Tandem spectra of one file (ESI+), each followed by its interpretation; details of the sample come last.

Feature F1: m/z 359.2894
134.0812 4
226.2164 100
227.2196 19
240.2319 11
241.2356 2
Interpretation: Likely formula C19H38N2O4 ([M+H]+, ion C19H39N2O4+). Estimated probability 0.73. Observed at 4.3 min.
Peaks: 226.2164 = C14H28NO+; 240.2319 = C15H30NO+
Possible structures for C19H38N2O4 [M+H]+ (probability): CCCCCCCCCCCC(=O)NCCN(CCO)C(C)C(=O)O, p=0.14; CCCCCCCCCCCC(=O)NCCN(CCO)CCC(=O)O, p=0.11; not listed, p=0.75

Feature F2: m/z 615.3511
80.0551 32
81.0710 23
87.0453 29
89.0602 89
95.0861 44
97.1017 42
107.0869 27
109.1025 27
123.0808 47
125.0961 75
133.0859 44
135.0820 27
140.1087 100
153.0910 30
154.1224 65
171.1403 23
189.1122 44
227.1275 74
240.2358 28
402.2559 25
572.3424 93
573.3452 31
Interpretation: Low-mass fragments fit 133.0859 C6H13O3+, 97.1017 C7H13+, 95.0861 C7H11+, 89.0602 C4H9O2+. Formula: undetermined. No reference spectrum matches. Observed at 4.3 min.

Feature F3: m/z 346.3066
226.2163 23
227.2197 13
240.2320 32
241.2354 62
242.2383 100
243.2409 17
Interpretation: Best ion formula, uncertain: C18H40N3O3+. This ion alone may not settle the call. Observed at 4.3 min.

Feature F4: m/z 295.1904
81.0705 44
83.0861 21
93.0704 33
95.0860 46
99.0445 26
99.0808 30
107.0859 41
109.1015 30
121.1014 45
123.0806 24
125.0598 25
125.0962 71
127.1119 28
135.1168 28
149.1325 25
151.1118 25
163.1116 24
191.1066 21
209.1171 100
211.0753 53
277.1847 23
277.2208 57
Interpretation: Likely formula C17H26O4 ([M+H]+, ion C17H27O4+). Estimated probability 0.80. Observed at 4.4 min.
Peaks: 81.0705 = C6H9+; 83.0861 = C6H11+; 93.0704 = C7H9+; 95.0860 = C7H11+; 99.0445 = C5H7O2+; 99.0808 = C6H11O+; 107.0859 = C8H11+; 109.1015 = C8H13+; 121.1014 = C9H13+; 125.0598 = C7H9O2+; 127.1119 = C8H15O+; 135.1168 = C10H15+; 149.1325 = C11H17+; 151.1118 = C10H15O+; 163.1116 = C11H15O+; 191.1066 = C12H15O2+; 209.1171 = C12H17O3+ (C5H10O lost)

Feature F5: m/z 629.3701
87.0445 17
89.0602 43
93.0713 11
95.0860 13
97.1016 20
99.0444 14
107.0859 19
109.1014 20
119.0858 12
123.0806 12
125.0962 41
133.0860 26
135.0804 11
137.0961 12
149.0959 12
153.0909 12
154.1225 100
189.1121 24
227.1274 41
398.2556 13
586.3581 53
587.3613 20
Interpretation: Low-mass fragments fit 154.1225 C9H16NO+, 149.0959 C10H13O+, 137.0961 C9H13O+, 135.0804 C9H11O+, 133.0860 C6H13O3+, 119.0858 C9H11+, 109.1014 C8H13+, 107.0859 C8H11+, 99.0444 C5H7O2+, 97.1016 C7H13+, 95.0860 C7H11+, 89.0602 C4H9O2+, 87.0445 C4H7O2+. Formula: undetermined. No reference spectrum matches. Observed at 4.4 min.

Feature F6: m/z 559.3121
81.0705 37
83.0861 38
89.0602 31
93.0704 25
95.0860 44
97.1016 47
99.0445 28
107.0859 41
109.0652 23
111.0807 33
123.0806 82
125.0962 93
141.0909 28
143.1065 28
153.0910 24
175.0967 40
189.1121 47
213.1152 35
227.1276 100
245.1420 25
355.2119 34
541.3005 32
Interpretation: Formula candidates: C28H47O11+ 0.79; C29H43N4O7+ 0.19. If C28H47O11+: fragment formulas: 541.3005 C28H45O10+, 355.2119 C19H31O6+, 227.1276 C12H19O4+, 189.1121 C9H17O4+, 175.0967 C8H15O4+, 153.0910 C9H13O2+, 143.1065 C8H15O2+, 141.0909 C8H13O2+, 111.0807 C7H11O+, 109.0652 C7H9O+, 107.0859 C8H11+, 99.0445 C5H7O2+, 97.1016 C7H13+, 95.0860 C7H11+, 93.0704 C7H9+, 89.0602 C4H9O2+, 83.0861 C6H11+, 81.0705 C6H9+. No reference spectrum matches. Observed at 4.5 min.

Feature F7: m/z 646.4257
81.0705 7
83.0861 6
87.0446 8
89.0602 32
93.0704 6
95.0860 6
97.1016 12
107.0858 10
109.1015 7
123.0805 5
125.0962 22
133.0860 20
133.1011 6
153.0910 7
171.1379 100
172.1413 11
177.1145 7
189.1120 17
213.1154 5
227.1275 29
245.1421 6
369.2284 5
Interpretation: Low-mass fragments fit 171.1379 C10H19O2+, 133.1011 C10H13+, 133.0860 C6H13O3+, 109.1015 C8H13+, 107.0858 C8H11+, 97.1016 C7H13+, 95.0860 C7H11+, 93.0704 C7H9+, 89.0602 C4H9O2+, 87.0446 C4H7O2+, 83.0861 C6H11+, 81.0705 C6H9+. Formula: undetermined. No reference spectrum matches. Observed at 4.6 min.

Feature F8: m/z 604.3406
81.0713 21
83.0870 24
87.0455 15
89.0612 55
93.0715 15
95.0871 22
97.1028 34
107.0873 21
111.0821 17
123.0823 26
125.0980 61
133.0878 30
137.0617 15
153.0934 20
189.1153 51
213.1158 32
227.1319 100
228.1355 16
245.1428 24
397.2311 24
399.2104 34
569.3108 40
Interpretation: Formula: undetermined. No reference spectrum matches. Observed at 4.7 min.

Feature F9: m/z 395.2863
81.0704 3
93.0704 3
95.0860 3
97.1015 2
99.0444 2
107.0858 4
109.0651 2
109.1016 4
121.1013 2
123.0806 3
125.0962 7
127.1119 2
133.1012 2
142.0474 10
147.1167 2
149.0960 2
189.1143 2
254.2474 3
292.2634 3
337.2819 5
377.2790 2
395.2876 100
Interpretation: Low-mass fragments fit 149.0960 C10H13O+, 147.1167 C11H15+, 133.1012 C10H13+, 127.1119 C8H15O+, 121.1013 C9H13+, 109.1016 C8H13+, 109.0651 C7H9O+, 107.0858 C8H11+, 99.0444 C5H7O2+, 97.1015 C7H13+, 95.0860 C7H11+, 93.0704 C7H9+, 81.0704 C6H9+. Formula: undetermined. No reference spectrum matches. Observed at 4.8 min.

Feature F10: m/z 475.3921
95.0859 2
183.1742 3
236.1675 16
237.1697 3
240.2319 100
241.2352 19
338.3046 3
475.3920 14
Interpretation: Formula candidates: C26H55N2O3S+ 0.08. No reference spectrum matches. Observed at 4.8 min.

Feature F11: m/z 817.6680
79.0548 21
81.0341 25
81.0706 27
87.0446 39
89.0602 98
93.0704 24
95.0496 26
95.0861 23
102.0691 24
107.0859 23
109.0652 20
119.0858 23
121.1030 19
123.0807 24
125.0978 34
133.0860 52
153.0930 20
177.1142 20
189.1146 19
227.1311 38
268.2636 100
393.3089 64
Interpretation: Low-mass fragments fit 133.0860 C6H13O3+, 119.0858 C9H11+, 109.0652 C7H9O+, 107.0859 C8H11+, 95.0861 C7H11+, 95.0496 C6H7O+, 93.0704 C7H9+, 89.0602 C4H9O2+, 87.0446 C4H7O2+, 81.0706 C6H9+, 81.0341 C5H5O+, 79.0548 C6H7+. Formula: undetermined. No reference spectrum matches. Observed at 4.9 min.

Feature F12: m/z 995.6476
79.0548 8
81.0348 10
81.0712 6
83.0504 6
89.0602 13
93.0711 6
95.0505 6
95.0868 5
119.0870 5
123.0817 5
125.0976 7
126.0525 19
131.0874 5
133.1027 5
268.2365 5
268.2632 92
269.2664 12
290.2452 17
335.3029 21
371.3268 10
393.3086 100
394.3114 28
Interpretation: Low-mass fragments fit 89.0602 C4H9O2+, 79.0548 C6H7+. Formula: undetermined. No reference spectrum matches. Observed at 4.9 min.

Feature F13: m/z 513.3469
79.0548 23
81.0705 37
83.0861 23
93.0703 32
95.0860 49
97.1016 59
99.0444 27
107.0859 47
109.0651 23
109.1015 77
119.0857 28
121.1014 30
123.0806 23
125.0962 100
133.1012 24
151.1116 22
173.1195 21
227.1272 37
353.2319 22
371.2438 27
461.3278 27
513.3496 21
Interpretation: Low-mass fragments fit 151.1116 C10H15O+, 133.1012 C10H13+, 121.1014 C9H13+, 119.0857 C9H11+, 109.1015 C8H13+, 109.0651 C7H9O+, 107.0859 C8H11+, 99.0444 C5H7O2+, 97.1016 C7H13+, 95.0860 C7H11+, 93.0703 C7H9+, 83.0861 C6H11+, 81.0705 C6H9+, 79.0548 C6H7+. Formula: undetermined. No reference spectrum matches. Observed at 5.0 min.

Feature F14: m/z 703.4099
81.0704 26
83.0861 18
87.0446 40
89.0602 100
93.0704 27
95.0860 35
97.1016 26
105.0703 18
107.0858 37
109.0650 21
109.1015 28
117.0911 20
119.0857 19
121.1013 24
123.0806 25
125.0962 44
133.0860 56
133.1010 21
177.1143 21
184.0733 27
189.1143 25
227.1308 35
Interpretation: Low-mass fragments fit 133.1010 C10H13+, 133.0860 C6H13O3+, 121.1013 C9H13+, 119.0857 C9H11+, 117.0911 C6H13O2+, 109.1015 C8H13+, 109.0650 C7H9O+, 107.0858 C8H11+, 105.0703 C8H9+, 97.1016 C7H13+, 95.0860 C7H11+, 93.0704 C7H9+, 89.0602 C4H9O2+, 87.0446 C4H7O2+, 83.0861 C6H11+, 81.0704 C6H9+. Formula: undetermined. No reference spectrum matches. Observed at 5.0 min.

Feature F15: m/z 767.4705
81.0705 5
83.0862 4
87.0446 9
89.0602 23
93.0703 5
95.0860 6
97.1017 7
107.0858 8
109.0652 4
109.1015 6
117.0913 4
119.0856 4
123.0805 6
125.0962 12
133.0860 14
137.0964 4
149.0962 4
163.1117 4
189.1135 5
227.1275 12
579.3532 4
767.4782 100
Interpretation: Low-mass fragments fit 163.1117 C11H15O+, 149.0962 C10H13O+, 137.0964 C9H13O+, 133.0860 C6H13O3+, 119.0856 C9H11+, 117.0913 C6H13O2+, 109.1015 C8H13+, 109.0652 C7H9O+, 107.0858 C8H11+, 97.1017 C7H13+, 95.0860 C7H11+, 93.0703 C7H9+, 89.0602 C4H9O2+, 87.0446 C4H7O2+, 83.0862 C6H11+, 81.0705 C6H9+. Formula: undetermined. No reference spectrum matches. Observed at 5.1 min.

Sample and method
Species: Homo sapiens
Mass spectrometer: Q Exactive
This injection: material: skin swab
Project: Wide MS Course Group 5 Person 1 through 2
